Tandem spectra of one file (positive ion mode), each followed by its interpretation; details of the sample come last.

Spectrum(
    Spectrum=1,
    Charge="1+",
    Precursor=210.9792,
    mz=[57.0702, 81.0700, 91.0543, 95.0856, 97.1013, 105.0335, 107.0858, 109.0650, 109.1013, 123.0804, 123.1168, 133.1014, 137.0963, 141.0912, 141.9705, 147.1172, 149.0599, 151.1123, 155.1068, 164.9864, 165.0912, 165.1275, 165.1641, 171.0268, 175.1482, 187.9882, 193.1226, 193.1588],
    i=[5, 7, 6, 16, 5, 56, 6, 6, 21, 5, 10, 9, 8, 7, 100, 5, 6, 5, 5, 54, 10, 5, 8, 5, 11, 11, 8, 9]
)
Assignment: Formula: undetermined. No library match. Retention time: 35.9 min.

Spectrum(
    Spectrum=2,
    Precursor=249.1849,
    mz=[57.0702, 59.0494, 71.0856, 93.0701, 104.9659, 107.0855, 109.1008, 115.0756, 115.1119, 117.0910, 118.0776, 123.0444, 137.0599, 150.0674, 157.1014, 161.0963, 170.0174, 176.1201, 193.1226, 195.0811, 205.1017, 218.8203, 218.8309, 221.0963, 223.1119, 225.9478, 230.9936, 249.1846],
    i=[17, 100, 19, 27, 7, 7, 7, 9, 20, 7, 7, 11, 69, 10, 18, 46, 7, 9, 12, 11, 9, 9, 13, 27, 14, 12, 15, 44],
    assignment=["C4H9+ (C12H16O2 lost)", "C3H7O+ (C13H18O lost)", "C5H11+ (C11H14O2 lost)", "C7H9+ (C9H16O2 lost)", "", "C8H11+ (C8H14O2 lost)", "C8H13+ (C8H12O2 lost)", "C6H11O2+ (C10H14 lost)", "C7H15O+ (C9H10O lost)", "C6H13O2+ (C10H12 lost)", "", "C7H7O2+ (C9H18 lost)", "C8H9O2+ (C8H16 lost)", "C9H10O2+•", "", "C11H13O+ (C5H12O lost)", "", "", "C12H17O2+ (C4H8 lost)", "", "", "", "", "", "", "", "", "C16H25O2+ precursor"]
)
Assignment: Likely formula C16H24O2 ([M+H]+, ion C16H25O2+). Estimated probability 0.86. Retention time: 36.0 min.

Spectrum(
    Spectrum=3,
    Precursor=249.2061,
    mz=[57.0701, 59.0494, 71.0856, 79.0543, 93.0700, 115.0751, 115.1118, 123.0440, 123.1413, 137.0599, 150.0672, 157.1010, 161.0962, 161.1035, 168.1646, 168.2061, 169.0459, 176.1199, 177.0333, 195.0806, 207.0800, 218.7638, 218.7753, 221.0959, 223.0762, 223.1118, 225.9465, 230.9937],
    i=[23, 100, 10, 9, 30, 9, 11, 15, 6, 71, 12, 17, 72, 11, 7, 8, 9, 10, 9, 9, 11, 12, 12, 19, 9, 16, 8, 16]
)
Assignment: Likely formula C13H28O4 ([M+H]+, ion C13H29O4+). Retention time: 36.1 min.

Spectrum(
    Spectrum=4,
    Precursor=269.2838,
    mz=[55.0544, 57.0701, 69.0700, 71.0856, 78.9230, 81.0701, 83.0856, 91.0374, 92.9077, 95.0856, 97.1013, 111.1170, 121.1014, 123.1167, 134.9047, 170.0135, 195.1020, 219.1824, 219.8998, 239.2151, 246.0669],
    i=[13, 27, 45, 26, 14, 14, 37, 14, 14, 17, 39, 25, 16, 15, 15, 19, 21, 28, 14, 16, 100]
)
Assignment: Likely formula C18H36O ([M+H]+, ion C18H37O+). Retention time: 36.2 min.

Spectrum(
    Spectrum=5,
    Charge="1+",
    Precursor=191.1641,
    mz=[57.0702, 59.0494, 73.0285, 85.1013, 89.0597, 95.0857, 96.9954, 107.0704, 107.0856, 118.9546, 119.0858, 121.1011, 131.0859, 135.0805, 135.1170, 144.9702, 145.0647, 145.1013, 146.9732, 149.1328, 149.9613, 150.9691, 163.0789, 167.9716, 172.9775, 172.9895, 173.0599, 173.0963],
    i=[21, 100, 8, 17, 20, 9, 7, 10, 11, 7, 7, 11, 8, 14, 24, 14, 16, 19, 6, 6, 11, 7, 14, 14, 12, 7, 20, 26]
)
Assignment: Likely formula C10H22O3 ([M+H]+, ion C10H23O3+). Retention time: 36.3 min.

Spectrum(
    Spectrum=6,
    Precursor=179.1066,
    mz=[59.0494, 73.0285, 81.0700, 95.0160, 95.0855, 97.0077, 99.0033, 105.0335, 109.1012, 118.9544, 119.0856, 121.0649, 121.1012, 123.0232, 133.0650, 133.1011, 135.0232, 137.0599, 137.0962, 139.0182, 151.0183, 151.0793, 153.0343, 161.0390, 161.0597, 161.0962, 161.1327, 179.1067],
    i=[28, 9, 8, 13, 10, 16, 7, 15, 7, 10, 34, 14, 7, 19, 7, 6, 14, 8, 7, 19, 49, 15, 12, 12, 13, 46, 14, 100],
    assignment=["C3H7O+ (C8H8O lost)", "C3H5O2+ (C8H10 lost)", "C6H9+ (C5H6O2 lost)", "", "C7H11+ (C4H4O2 lost)", "", "", "C7H5O+ (C4H10O lost)", "C8H13+ (C3H2O2 lost)", "", "C9H11+ (C2H4O2 lost)", "C8H9O+ (C3H6O lost)", "C9H13+ (C2H2O2 lost)", "", "C9H9O+ (C2H6O lost)", "C10H13+ (CH2O2 lost)", "", "C8H9O2+ (C3H6 lost)", "C9H13O+ (C2H2O lost)", "", "", "", "", "", "", "C11H13O+ (H2O lost)", "", "C11H15O2+ precursor"]
)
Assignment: Likely formula C11H14O2 ([M+H]+, ion C11H15O2+). Estimated probability 0.93. Retention time: 36.6 min.

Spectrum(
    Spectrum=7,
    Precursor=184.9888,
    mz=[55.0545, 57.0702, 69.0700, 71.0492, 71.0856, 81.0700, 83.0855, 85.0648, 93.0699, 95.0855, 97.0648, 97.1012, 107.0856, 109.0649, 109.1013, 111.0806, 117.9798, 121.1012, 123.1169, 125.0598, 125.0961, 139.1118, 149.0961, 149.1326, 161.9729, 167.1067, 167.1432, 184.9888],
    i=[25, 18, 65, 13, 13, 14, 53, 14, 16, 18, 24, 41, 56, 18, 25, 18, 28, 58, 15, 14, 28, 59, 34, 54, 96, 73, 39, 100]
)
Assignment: Formula: undetermined. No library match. Retention time: 37.0 min.

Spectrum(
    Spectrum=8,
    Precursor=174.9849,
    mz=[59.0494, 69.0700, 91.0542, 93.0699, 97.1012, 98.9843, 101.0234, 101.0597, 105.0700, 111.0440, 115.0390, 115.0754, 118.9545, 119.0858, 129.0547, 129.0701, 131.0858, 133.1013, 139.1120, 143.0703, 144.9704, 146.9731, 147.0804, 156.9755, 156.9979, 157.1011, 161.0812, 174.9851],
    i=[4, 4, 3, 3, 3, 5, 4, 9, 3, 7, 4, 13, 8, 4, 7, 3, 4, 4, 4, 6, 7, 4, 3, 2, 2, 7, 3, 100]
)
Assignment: Neutral losses: H2O to 156.9755. Formula: undetermined. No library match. Retention time: 37.0 min.

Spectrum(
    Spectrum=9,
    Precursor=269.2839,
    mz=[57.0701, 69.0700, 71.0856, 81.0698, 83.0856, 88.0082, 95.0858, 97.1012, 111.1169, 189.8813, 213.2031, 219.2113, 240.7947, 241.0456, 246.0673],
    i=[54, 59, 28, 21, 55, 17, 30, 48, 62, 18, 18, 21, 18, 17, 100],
    assignment=["C4H9+", "C5H9+", "C5H11+ (C13H26O lost)", "C6H9+ (C12H28O lost)", "C6H11+ (C12H26O lost)", "", "C7H11+ (C11H26O lost)", "C7H13+ (C11H24O lost)", "C8H15+ (C10H22O lost)", "", "", "", "", "", ""]
)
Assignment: Likely formula C18H36O ([M+H]+, ion C18H37O+). Estimated probability 0.76. Retention time: 37.0 min.

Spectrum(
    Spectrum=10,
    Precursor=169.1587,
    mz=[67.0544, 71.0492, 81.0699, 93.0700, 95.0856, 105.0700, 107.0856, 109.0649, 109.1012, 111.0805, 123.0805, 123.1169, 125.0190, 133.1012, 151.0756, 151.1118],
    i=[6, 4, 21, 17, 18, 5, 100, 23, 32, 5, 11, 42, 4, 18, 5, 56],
    assignment=["C5H7+ (C6H14O lost)", "C4H7O+ (C7H14 lost)", "C6H9+ (C5H12O lost)", "", "C7H11+ (C4H10O lost)", "", "C8H11+ (C3H10O lost)", "", "C8H13+ (C3H8O lost)", "C7H11O+ (C4H10 lost)", "", "C9H15+ (C2H6O lost)", "", "", "", ""]
)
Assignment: Likely formula C11H20O ([M+H]+, ion C11H21O+). Estimated probability 0.86. Retention time: 37.2 min.
Chance of each structure for C11H20O [M+H]+: 4,8-Dimethylnona-3,7-dien-2-ol, CC(C)=CCCC(C)=CC(C)O: 0.05; 5,7-dimethylnon-5-en-2-one, CCC(C)C=C(C)CCC(C)=O: 0.05; 6,8-dimethylnon-5-en-2-one, CC(=O)CCC=C(C)CC(C)C: 0.05; 5-methyldec-5-en-2-one, CCCCC=C(C)CCC(C)=O: 0.05; not listed: 0.80

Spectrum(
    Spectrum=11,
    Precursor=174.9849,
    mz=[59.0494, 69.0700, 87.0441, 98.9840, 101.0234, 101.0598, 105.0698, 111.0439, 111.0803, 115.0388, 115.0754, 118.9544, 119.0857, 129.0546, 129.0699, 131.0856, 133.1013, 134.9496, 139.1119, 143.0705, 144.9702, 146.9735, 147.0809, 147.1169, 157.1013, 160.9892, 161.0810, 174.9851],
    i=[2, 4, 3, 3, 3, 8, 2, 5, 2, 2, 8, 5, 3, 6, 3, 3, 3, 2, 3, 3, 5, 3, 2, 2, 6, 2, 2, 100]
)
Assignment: Formula: undetermined. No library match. Retention time: 37.5 min.

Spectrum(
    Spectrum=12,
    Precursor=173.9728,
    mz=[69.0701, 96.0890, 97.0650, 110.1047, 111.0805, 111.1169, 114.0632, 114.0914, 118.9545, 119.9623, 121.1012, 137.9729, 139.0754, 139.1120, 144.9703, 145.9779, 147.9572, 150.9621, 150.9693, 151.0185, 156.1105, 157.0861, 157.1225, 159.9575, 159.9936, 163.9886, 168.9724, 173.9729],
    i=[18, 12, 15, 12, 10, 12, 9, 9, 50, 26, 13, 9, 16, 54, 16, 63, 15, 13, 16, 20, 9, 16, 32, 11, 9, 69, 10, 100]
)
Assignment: Likely iron adduct ion: FeC4H5N3Na+. Estimated probability 0.97. Retention time: 37.6 min.

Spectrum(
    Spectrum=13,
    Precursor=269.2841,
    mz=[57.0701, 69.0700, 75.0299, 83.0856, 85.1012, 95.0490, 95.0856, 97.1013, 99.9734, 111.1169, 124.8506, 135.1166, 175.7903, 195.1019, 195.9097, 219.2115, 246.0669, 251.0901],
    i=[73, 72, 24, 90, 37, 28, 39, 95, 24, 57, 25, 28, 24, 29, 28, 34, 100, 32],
    assignment=["C4H9+", "C5H9+", "", "C6H11+ (C12H26O lost)", "C6H13+ (C12H24O lost)", "", "C7H11+ (C11H26O lost)", "C7H13+ (C11H24O lost)", "", "C8H15+ (C10H22O lost)", "", "", "", "", "", "", "", ""]
)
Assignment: Likely formula C18H36O ([M+H]+, ion C18H37O+). Estimated probability 0.74. Retention time: 37.7 min.

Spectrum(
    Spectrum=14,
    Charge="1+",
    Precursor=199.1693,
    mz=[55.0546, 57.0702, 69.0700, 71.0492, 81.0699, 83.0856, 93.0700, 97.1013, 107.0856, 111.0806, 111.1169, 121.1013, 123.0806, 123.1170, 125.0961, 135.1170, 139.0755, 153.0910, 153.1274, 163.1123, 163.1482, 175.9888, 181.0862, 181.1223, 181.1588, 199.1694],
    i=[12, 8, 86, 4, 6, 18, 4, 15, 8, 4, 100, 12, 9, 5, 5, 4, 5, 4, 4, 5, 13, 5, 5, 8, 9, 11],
    assignment=["C4H7+ (C8H16O2 lost)", "C4H9+ (C8H14O2 lost)", "C5H9+ (C7H14O2 lost)", "C4H7O+ (C8H16O lost)", "C6H9+ (C6H14O2 lost)", "C6H11+ (C6H12O2 lost)", "C7H9+ (C5H14O2 lost)", "C7H13+ (C5H10O2 lost)", "C8H11+ (C4H12O2 lost)", "C7H11O+ (C5H12O lost)", "C8H15+ (C4H8O2 lost)", "C9H13+ (C3H10O2 lost)", "", "C9H15+ (C3H8O2 lost)", "C8H13O+ (C4H10O lost)", "C10H15+ (C2H8O2 lost)", "", "", "C10H17O+ (C2H6O lost)", "", "C12H19+ (2 H2O lost)", "", "", "", "C12H21O+ (H2O lost)", "C12H23O2+ precursor"]
)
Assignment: Likely formula C12H22O2 ([M+H]+, ion C12H23O2+). Estimated probability 0.84. Retention time: 37.7 min.

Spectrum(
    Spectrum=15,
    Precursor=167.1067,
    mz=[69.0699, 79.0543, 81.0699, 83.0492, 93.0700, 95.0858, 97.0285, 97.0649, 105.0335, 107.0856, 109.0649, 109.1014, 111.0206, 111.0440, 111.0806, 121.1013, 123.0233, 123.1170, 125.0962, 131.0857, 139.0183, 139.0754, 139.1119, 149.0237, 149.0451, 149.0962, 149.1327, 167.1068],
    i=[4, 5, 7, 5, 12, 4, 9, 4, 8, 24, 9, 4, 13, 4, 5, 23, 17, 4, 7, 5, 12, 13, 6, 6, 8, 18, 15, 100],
    assignment=["C5H9+ (C5H6O2 lost)", "C6H7+ (C4H8O2 lost)", "C6H9+ (C4H6O2 lost)", "C5H7O+ (C5H8O lost)", "C7H9+ (C3H6O2 lost)", "C7H11+ (C3H4O2 lost)", "C5H5O2+ (C5H10 lost)", "C6H9O+ (C4H6O lost)", "C7H5O+ (C3H10O lost)", "C8H11+ (C2H4O2 lost)", "C7H9O+ (C3H6O lost)", "C8H13+ (C2H2O2 lost)", "", "C6H7O2+ (C4H8 lost)", "C7H11O+ (C3H4O lost)", "C9H13+ (CH2O2 lost)", "", "C9H15+ (CO2 lost)", "C8H13O+ (C2H2O lost)", "C10H11+ (2 H2O lost)", "", "C8H11O2+ (C2H4 lost)", "C9H15O+ (CO lost)", "", "", "C10H13O+ (H2O lost)", "", "C10H15O2+ precursor"]
)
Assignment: Likely formula C10H14O2 ([M+H]+, ion C10H15O2+). Estimated probability 0.78. Retention time: 37.9 min.

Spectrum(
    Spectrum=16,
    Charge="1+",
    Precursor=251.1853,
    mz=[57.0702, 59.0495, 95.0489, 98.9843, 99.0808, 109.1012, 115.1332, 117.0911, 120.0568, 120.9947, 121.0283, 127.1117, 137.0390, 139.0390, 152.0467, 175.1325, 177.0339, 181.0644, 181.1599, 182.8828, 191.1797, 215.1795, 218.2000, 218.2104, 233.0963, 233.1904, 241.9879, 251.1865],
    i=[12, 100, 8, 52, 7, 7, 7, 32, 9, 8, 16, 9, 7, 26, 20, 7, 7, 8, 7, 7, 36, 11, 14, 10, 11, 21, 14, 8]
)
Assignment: [M+H]+ of C12H26O5; a weak lead is Tetrapropylene glycol, CC(O)COC(C)COC(C)COC(C)CO or something close to it. Retention time: 37.9 min.

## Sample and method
Source given for the study: environmental samples
Method: laboratory 24
Extract: PPL solid-phase extraction
Material: algae extract 5% in marine DOM
Title: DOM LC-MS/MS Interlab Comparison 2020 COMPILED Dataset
